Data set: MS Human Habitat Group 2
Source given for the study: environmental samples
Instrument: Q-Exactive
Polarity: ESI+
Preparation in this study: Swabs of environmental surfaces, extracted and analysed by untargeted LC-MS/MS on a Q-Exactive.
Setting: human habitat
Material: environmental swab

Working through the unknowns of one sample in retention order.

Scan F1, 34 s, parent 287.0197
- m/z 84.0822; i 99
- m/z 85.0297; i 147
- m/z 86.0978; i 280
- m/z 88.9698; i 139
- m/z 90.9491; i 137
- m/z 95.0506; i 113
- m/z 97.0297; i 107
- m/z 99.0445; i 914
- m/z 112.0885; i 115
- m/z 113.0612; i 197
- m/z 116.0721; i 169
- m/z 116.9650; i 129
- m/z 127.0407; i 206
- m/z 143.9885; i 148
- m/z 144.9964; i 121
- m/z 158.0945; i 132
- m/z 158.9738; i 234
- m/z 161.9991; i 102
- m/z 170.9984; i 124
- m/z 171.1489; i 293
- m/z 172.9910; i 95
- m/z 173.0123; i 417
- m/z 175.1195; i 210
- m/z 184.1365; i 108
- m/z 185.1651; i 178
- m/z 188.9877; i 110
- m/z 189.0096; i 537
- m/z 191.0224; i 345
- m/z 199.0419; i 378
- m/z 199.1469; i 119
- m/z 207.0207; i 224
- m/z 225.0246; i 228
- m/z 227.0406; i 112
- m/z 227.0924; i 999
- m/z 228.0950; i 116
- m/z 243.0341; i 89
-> Likely metal adduct ion. Estimated probability 0.57.

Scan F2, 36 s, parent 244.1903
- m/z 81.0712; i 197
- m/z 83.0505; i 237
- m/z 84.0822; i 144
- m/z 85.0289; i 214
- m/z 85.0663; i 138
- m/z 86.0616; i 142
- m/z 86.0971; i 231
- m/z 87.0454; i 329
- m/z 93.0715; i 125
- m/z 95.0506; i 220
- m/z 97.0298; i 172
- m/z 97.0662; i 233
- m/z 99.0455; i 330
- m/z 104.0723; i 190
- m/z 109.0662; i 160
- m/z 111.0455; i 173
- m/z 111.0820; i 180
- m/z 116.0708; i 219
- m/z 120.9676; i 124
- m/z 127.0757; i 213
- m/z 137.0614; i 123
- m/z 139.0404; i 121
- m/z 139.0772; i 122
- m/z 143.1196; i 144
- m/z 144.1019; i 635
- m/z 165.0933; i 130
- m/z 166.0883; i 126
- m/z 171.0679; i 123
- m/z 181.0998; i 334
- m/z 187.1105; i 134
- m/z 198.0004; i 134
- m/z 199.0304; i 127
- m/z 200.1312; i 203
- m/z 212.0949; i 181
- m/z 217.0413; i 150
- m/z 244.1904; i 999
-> Ion formula probably C13H26NO3+.

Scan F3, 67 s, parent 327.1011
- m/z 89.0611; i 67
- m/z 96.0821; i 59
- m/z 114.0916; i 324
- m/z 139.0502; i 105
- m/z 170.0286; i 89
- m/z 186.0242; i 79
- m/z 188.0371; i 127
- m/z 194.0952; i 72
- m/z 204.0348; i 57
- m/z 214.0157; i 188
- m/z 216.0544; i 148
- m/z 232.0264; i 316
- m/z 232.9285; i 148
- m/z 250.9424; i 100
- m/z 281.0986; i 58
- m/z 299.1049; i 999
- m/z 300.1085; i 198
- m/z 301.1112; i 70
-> Low-mass fragments fit 139.0502 C6H7N2O2+, 114.0916 C6H12NO+. Formula: undetermined. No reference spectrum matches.

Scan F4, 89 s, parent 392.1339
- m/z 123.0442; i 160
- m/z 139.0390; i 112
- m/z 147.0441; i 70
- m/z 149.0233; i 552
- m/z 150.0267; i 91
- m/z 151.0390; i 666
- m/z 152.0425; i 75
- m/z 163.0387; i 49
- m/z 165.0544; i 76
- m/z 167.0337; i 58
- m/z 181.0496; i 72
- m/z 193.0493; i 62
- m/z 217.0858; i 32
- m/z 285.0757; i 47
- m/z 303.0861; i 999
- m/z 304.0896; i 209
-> Ion C19H22NO8+, likely [M+NH4]+ of C19H18O8; structure open. Estimated probability 0.89.
Fragment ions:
303.0861: C16H15O6+
285.0757: C16H13O5+
193.0493: C10H9O4+
181.0496: C9H9O4+
167.0337: C8H7O4+
165.0544: C9H9O3+
163.0387: C9H7O3+
151.0390: C8H7O3+
149.0233: C8H5O3+
147.0441: C9H7O2+
139.0390: C7H7O3+
123.0442: C7H7O2+

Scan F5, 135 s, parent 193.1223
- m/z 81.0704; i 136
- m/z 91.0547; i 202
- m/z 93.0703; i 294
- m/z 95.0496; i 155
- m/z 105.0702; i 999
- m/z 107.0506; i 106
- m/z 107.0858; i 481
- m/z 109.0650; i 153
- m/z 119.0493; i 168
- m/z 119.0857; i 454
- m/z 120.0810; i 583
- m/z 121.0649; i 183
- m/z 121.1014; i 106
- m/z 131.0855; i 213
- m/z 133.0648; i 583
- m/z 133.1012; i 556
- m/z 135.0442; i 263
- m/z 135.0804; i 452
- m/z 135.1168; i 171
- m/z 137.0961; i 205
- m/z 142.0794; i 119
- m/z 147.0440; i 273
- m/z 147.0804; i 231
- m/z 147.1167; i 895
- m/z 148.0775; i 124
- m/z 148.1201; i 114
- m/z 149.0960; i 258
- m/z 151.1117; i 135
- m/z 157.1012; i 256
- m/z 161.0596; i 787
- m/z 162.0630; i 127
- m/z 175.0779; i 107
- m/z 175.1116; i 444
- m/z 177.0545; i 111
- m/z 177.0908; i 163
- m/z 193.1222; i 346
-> Precursor loses H2O to 175.1116, 2 H2O to 157.1012, CH2O2 to 147.1167, C2H4O2 to 133.1012. Low-mass fragments fit 151.1117 C10H15O+, 147.1167 C11H15+, 137.0961 C9H13O+, 135.1168 C10H15+, 133.1012 C10H13+, 131.0855 C10H11+, 121.1014 C9H13+, 121.0649 C8H9O+, 120.0810 C8H10N+, 119.0857 C9H11+, 109.0650 C7H9O+, 107.0858 C8H11+, 105.0702 C8H9+, 95.0496 C6H7O+, 93.0703 C7H9+, 91.0547 C7H7+, 81.0704 C6H9+. Possible markers: 120.0810 (phenylalanine immonium), 91.0547 (benzyl or tropylium). Formula: undetermined. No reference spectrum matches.

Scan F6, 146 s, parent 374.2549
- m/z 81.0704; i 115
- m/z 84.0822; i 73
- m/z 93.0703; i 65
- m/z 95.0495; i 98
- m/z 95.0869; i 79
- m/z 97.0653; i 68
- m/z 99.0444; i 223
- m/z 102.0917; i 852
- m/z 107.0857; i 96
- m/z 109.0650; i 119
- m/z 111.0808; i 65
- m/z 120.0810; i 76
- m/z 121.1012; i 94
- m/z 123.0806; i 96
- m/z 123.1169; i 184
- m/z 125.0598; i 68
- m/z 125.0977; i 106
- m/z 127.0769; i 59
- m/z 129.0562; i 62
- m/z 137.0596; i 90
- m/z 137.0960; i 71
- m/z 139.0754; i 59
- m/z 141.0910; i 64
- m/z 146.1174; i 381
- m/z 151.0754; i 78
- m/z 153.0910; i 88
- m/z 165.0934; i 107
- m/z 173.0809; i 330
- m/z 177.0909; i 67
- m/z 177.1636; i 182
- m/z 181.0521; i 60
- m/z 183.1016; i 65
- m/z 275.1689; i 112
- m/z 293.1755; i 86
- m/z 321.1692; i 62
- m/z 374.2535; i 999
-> Low-mass fragments fit 141.0910 C8H13O2+, 137.0960 C9H13O+, 125.0598 C7H9O2+, 123.1169 C9H15+, 121.1012 C9H13+, 120.0810 C8H10N+, 111.0808 C7H11O+, 109.0650 C7H9O+, 107.0857 C8H11+, 102.0917 C5H12NO+, 99.0444 C5H7O2+, 97.0653 C6H9O+, 95.0495 C6H7O+, 93.0703 C7H9+, 81.0704 C6H9+. Ranked ion formulas (unconfirmed): C19H36NO6+ (score 0.28, explains 84%). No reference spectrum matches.

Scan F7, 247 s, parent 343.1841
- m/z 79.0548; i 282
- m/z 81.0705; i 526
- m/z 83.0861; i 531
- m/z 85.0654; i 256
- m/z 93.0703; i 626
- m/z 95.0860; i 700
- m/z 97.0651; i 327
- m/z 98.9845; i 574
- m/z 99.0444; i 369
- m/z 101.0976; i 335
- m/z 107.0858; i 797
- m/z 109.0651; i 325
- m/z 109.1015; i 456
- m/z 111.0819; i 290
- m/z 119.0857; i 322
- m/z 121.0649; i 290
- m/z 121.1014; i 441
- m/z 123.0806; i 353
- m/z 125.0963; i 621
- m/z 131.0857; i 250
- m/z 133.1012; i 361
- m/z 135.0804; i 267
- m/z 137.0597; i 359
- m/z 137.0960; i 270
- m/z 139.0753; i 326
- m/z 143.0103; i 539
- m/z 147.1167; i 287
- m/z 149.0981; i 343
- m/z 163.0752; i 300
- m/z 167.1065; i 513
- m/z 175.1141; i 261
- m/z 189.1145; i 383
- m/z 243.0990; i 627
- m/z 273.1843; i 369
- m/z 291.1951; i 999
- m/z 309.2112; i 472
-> Low-mass fragments fit 147.1167 C11H15+, 135.0804 C9H11O+, 133.1012 C10H13+, 131.0857 C10H11+, 125.0963 C8H13O+, 121.1014 C9H13+, 121.0649 C8H9O+, 119.0857 C9H11+, 109.1015 C8H13+, 109.0651 C7H9O+, 107.0858 C8H11+, 99.0444 C5H7O2+, 97.0651 C6H9O+, 95.0860 C7H11+, 93.0703 C7H9+, 85.0654 C5H9O+, 83.0861 C6H11+, 81.0705 C6H9+, 79.0548 C6H7+. Formula: undetermined. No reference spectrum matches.

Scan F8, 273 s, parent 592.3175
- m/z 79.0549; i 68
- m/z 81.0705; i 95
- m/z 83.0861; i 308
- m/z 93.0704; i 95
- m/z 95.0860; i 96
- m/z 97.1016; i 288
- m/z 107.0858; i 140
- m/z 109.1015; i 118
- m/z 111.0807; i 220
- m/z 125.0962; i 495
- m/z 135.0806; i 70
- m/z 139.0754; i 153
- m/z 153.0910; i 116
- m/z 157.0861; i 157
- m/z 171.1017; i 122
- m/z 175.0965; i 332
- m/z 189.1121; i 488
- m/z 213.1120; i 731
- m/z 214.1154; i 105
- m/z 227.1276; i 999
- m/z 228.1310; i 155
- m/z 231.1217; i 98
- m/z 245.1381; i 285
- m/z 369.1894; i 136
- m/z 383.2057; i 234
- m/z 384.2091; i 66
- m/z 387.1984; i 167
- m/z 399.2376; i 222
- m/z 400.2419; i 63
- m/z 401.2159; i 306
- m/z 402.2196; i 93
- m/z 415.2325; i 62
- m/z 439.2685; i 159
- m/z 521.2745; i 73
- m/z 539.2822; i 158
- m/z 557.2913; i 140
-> Low-mass fragments fit 171.1017 C9H15O3+, 157.0861 C8H13O3+, 135.0806 C9H11O+, 125.0962 C8H13O+, 111.0807 C7H11O+, 109.1015 C8H13+, 107.0858 C8H11+, 97.1016 C7H13+, 95.0860 C7H11+, 93.0704 C7H9+, 83.0861 C6H11+, 81.0705 C6H9+, 79.0549 C6H7+. Formula: undetermined. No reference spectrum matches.

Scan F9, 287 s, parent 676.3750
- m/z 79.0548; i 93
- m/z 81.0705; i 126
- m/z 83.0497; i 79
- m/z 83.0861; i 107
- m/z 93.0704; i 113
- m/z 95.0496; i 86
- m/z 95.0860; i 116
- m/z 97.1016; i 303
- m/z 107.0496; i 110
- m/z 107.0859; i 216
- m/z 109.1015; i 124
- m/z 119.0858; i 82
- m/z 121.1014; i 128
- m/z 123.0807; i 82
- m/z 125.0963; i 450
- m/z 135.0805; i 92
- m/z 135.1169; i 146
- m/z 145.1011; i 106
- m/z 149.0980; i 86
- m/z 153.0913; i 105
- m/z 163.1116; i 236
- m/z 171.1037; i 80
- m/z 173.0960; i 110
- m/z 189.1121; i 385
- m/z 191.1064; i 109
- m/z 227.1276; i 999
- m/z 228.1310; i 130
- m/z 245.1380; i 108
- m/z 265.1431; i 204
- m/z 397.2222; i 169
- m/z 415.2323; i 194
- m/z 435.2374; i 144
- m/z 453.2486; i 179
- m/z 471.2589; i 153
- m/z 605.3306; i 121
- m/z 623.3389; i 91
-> Low-mass fragments fit 145.1011 C11H13+, 135.1169 C10H15+, 135.0805 C9H11O+, 125.0963 C8H13O+, 121.1014 C9H13+, 119.0858 C9H11+, 109.1015 C8H13+, 107.0859 C8H11+, 107.0496 C7H7O+, 97.1016 C7H13+, 95.0860 C7H11+, 95.0496 C6H7O+, 93.0704 C7H9+, 83.0861 C6H11+, 83.0497 C5H7O+, 81.0705 C6H9+, 79.0548 C6H7+. Formula: undetermined. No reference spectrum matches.

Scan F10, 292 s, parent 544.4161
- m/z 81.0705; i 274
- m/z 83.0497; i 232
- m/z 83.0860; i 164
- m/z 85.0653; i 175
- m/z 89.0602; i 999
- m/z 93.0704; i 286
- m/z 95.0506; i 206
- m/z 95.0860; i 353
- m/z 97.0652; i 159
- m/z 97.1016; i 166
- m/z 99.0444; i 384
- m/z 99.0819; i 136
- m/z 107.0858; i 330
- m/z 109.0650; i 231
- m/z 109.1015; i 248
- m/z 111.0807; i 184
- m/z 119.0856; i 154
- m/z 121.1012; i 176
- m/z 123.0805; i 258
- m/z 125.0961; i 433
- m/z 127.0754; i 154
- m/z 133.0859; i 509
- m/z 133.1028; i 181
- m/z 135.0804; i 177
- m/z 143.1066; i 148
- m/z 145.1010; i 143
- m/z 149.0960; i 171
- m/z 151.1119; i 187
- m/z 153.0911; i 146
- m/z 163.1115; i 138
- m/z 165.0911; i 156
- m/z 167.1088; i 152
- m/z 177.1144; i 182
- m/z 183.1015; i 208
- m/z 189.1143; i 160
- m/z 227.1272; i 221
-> Low-mass fragments fit 151.1119 C10H15O+, 145.1010 C11H13+, 143.1066 C8H15O2+, 135.0804 C9H11O+, 133.0859 C6H13O3+, 127.0754 C7H11O2+, 125.0961 C8H13O+, 121.1012 C9H13+, 119.0856 C9H11+, 111.0807 C7H11O+, 109.1015 C8H13+, 109.0650 C7H9O+, 107.0858 C8H11+, 99.0444 C5H7O2+, 97.1016 C7H13+, 97.0652 C6H9O+, 95.0860 C7H11+, 93.0704 C7H9+, 89.0602 C4H9O2+, 85.0653 C5H9O+, 83.0860 C6H11+, 83.0497 C5H7O+, 81.0705 C6H9+. Possible markers: 133.0859 (polyethylene glycol unit), 89.0602 (polyethylene glycol unit). Formula: undetermined. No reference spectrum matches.

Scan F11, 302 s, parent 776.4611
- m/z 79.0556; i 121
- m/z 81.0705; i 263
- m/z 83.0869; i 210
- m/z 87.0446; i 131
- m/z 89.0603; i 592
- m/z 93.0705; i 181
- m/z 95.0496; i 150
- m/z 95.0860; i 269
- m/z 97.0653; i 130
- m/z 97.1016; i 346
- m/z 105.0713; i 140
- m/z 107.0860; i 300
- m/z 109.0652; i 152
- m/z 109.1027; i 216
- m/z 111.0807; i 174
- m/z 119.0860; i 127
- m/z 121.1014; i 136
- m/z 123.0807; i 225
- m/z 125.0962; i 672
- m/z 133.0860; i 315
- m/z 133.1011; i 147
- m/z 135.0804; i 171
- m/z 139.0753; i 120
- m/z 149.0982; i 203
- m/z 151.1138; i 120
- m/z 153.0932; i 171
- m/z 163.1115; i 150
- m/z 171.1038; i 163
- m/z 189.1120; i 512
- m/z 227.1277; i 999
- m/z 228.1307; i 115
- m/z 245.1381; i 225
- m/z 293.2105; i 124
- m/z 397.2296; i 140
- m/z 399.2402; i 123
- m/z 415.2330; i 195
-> Low-mass fragments fit 135.0804 C9H11O+, 133.1011 C10H13+, 133.0860 C6H13O3+, 125.0962 C8H13O+, 121.1014 C9H13+, 119.0860 C9H11+, 111.0807 C7H11O+, 109.0652 C7H9O+, 107.0860 C8H11+, 97.1016 C7H13+, 97.0653 C6H9O+, 95.0860 C7H11+, 95.0496 C6H7O+, 93.0705 C7H9+, 89.0603 C4H9O2+, 87.0446 C4H7O2+, 81.0705 C6H9+. Possible markers: 133.0860 (polyethylene glycol unit), 89.0603 (polyethylene glycol unit). Formula: undetermined. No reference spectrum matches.

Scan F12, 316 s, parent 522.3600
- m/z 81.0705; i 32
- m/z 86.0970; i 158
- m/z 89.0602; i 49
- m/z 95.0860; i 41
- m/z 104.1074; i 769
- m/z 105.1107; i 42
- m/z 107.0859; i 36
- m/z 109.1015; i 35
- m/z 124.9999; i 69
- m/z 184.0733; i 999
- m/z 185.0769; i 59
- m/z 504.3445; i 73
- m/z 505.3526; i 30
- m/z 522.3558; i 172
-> Low-mass fragments fit 104.1074 C5H14NO+, 86.0970 C5H12N+. Possible markers: 104.1074 (choline). Formula: undetermined. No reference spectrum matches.

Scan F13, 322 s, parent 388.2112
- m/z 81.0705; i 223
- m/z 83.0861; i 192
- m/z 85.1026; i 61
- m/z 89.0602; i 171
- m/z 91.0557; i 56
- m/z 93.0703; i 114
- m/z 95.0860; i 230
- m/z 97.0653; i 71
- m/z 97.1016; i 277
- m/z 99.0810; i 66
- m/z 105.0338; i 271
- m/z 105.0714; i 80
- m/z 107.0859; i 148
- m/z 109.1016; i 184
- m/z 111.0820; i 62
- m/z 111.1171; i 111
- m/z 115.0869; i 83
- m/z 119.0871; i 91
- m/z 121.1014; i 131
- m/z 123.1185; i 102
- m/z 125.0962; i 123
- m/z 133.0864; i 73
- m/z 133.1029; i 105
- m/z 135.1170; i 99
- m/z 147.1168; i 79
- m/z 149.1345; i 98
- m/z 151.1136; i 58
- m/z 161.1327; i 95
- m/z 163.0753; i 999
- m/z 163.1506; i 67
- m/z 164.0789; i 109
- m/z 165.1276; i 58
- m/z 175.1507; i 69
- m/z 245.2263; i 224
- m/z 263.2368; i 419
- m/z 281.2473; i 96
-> Ion formula probably C22H30NO5+. Estimated probability 0.58.
Fragment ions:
165.1276: C11H17O+
163.0753: C10H11O2+
161.1327: C12H17+
147.1168: C11H15+
135.1170: C10H15+
125.0962: C8H13O+
121.1014: C9H13+
111.1171: C8H15+
109.1016: C8H13+
107.0859: C8H11+
105.0338: C7H5O+
99.0810: C6H11O+
97.1016: C7H13+
97.0653: C6H9O+
95.0860: C7H11+
93.0703: C7H9+
83.0861: C6H11+
81.0705: C6H9+

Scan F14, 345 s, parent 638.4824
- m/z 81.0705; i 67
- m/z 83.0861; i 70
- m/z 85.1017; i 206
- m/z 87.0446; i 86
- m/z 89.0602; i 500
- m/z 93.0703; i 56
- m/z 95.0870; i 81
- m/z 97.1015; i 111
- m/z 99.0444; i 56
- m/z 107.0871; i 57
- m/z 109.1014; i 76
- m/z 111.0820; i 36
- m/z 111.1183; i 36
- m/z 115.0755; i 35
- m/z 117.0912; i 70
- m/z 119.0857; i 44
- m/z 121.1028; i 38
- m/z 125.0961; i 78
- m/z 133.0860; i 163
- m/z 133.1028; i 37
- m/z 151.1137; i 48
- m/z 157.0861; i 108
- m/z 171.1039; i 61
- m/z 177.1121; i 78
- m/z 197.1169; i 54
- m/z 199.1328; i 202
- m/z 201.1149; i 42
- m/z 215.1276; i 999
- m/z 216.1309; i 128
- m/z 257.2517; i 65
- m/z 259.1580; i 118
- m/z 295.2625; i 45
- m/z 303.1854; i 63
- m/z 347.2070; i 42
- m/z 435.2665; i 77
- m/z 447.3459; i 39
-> Ion formula probably C33H68NO10+. Estimated probability 0.54.
Fragment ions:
347.2070: C17H31O7+
295.2625: C19H35O2+
259.1580: C16H21NO2+•
215.1276: C11H19O4+
199.1328: C11H19O3+
197.1169: C11H17O3+
177.1121: C8H17O4+
157.0861: C8H13O3+
133.0860: C6H13O3+
125.0961: C8H13O+
119.0857: C9H11+
117.0912: C6H13O2+
109.1014: C8H13+
99.0444: C5H7O2+
97.1015: C7H13+
93.0703: C7H9+
89.0602: C4H9O2+
87.0446: C4H7O2+
85.1017: C6H13+
83.0861: C6H11+
81.0705: C6H9+

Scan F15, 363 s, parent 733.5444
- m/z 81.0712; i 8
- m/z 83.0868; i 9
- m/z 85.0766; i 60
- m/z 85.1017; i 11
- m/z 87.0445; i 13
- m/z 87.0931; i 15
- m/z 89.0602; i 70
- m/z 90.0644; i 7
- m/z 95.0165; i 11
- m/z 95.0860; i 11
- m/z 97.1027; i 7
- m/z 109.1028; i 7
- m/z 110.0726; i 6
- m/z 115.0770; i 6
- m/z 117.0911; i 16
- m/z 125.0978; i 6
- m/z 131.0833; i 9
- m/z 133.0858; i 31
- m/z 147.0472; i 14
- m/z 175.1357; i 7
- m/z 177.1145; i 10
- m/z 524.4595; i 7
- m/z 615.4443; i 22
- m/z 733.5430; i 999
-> [M+Na]+ of C38H78O11; a weak lead is CCCCCCCCCCCCCCCCCCOCCOCCOCCOCCOCCOCCOCCOCCOCCOCCO or something close to it. Another ion of the same compound would help confirm this. Estimated probability 0.51.
Fragment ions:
733.5430: precursor
615.4443: C32H64NaO9+
117.0911: C6H13O2+
95.0860: C7H11+
87.0445: C4H7O2+
85.1017: C6H13+
